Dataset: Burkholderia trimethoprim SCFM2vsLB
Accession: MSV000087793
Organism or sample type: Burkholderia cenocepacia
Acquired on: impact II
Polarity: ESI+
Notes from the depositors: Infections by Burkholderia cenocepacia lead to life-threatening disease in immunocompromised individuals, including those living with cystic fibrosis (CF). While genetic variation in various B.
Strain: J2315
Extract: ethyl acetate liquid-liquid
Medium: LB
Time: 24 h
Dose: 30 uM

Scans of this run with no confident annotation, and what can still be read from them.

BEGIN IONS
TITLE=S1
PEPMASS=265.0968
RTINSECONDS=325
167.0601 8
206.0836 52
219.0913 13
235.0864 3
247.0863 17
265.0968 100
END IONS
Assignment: [M+H]+ of C16H12N2O2, probably Perlolyrine, OCc1ccc(-c2nccc3c2[nH]c2ccccc23)o1.
Chance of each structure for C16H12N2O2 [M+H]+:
- Perlolyrine, OCc1ccc(-c2nccc3c2[nH]c2ccccc23)o1 (0.72)
- something else (0.28)
Fragment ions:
- 167.0601 C11H7N2+ (C5H6O2 lost)
- 219.0913 C15H11N2+ (CH2O2 lost)
- 235.0864 C15H11N2O+ (CH2O lost)
- 247.0863 C16H11N2O+ (H2O lost)
- 265.0968 C16H13N2O2+ (precursor)

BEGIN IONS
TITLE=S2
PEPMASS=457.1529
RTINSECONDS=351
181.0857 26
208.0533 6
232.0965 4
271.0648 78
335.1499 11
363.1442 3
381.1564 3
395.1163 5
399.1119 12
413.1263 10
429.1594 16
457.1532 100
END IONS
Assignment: C22H25N4O5S+; most likely C22H24N4O5S as [M+H]+. No structure assigned.
Fragment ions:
- 181.0857 C10H13O3+
- 232.0965 C13H14NO3+
- 335.1499 C19H19N4O2+ (C3H6O3S lost)
- 395.1163 C20H19N4O3S+ (C2H6O2 lost)
- 399.1119 C19H19N4O4S+ (C3H6O lost)
- 413.1263 C20H21N4O4S+ (C2H4O lost)
- 429.1594 C21H25N4O4S+ (CO lost)
- 457.1532 C22H25N4O5S+ (precursor)

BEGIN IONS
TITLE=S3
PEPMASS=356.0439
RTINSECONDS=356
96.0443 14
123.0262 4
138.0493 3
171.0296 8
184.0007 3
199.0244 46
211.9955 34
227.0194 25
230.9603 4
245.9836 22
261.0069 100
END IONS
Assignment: Formula candidates: C14H14NO8S+, score 0.64. If right, neutral C14H13NO8S, [M+H]+. If C14H14NO8S+: peaks explained: 199.0244 C8H7O6+, 171.0296 C7H7O5+, 123.0262 C7H7S+, 96.0443 C5H6NO+. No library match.

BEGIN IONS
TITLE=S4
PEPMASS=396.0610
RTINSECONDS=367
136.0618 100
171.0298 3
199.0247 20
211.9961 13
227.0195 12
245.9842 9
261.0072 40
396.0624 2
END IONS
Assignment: No formula scored well. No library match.

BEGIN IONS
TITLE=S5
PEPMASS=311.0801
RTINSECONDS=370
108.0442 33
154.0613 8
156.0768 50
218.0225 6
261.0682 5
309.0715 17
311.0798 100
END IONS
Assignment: [M+H]+ of C12H14N4O4S, probably Sulfadimethoxine, COc1cc(NS(=O)(=O)c2ccc(N)cc2)nc(OC)n1. Class: Benzene and substituted derivatives.
Chance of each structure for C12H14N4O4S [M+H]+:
- Sulfadimethoxine, COc1cc(NS(=O)(=O)c2ccc(N)cc2)nc(OC)n1 (0.78)
- Sulfadoxine, COc1ncnc(NS(=O)(=O)c2ccc(N)cc2)c1OC (0.10)
- sulphamoprine, COc1cc(OC)nc(NS(=O)(=O)c2ccc(N)cc2)n1 (0.06)
- something else (0.06)
Fragment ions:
- 108.0442 C6H6NO+
- 154.0613 C6H8N3O2+ (C6H7NO2S lost)
- 156.0768 C6H10N3O2+ (C6H5NO2S lost)
- 261.0682 C8H13N4O4S+ (C4H2 lost)
- 311.0798 C12H15N4O4S+ (precursor)

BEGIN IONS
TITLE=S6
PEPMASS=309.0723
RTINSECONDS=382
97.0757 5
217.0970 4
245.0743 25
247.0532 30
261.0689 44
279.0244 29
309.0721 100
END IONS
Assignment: Neutral losses: CH4S to 261.0689. Formula candidates: C14H17N2O2S2+, score 0.41. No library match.

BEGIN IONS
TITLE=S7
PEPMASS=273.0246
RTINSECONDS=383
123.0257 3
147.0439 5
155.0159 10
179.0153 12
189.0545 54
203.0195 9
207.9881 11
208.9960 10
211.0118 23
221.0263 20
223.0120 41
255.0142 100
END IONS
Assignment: Likely metal adduct ion.

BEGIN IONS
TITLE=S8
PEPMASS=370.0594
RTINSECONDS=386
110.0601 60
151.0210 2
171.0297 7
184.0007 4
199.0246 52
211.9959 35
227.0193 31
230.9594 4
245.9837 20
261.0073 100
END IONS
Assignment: Formula candidates: C15H16NO8S+, score 0.63. If C15H16NO8S+: peaks explained: 261.0073 C9H9O7S+, 199.0246 C8H7O6+, 171.0297 C7H7O5+, 110.0601 C6H8NO+. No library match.

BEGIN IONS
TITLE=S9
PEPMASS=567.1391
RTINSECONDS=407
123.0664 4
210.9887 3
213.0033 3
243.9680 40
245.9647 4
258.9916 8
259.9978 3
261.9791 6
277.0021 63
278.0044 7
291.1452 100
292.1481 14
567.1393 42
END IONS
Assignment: Formula candidates: C25H27O15+, score 0.18. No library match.

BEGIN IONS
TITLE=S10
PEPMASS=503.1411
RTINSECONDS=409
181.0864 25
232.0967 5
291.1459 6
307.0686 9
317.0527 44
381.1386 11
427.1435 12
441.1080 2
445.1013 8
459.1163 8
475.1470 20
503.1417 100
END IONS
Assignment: C23H27N4O5S2+; most likely C23H26N4O5S2 as [M+H]+. No structure assigned.
Fragment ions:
- 181.0864 C10H13O3+
- 291.1459 C14H19N4O3+
- 441.1080 C21H21N4O3S2+ (C2H6O2 lost)
- 445.1013 C20H21N4O4S2+ (C3H6O lost)
- 459.1163 C21H23N4O4S2+ (C2H4O lost)
- 475.1470 C22H27N4O4S2+ (CO lost)
- 503.1417 C23H27N4O5S2+ (precursor)

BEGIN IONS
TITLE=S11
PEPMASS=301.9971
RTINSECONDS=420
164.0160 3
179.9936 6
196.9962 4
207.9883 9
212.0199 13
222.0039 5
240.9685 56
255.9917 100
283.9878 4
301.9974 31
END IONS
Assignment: Likely metal adduct ion.

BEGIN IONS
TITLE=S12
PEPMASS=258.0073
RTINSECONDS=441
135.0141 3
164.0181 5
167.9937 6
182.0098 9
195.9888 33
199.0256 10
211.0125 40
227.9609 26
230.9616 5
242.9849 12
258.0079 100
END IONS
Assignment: Likely metal adduct ion.

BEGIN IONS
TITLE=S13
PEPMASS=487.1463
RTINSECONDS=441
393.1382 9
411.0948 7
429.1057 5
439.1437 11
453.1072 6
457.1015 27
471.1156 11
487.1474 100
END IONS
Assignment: Neutral losses: CH4S to 439.1437. Formula candidates: C21H27O13+, score 0.33. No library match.

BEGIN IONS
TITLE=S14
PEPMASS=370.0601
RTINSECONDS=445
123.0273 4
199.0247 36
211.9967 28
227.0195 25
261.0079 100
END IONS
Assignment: Formula candidates: C15H16NO8S+, score 0.51. If C15H16NO8S+: fragments: 261.0079 C9H9O7S+, 199.0247 C8H7O6+. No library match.

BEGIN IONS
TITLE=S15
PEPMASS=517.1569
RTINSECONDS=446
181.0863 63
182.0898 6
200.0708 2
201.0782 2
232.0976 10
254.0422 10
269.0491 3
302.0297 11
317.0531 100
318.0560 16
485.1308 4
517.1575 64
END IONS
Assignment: C24H29N4O5S2+; most likely C24H28N4O5S2 as [M+H]+. No structure assigned.
Fragment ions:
- 181.0863 C10H13O3+
- 232.0976 C13H14NO3+
- 254.0422 C10H12N3OS2+
- 485.1308 C23H25N4O4S2+ (CH4O lost)
- 517.1575 C24H29N4O5S2+ (precursor)

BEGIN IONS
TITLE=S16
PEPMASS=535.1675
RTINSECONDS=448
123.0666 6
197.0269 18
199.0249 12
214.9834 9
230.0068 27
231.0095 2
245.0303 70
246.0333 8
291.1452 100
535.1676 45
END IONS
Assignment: Ion formula probably C24H31N4O6S2+. This ion alone may not settle the call.
Fragment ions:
- 197.0269 C9H9O3S+
- 214.9834 C8H7O3S2+
- 535.1676 C24H31N4O6S2+ (precursor)
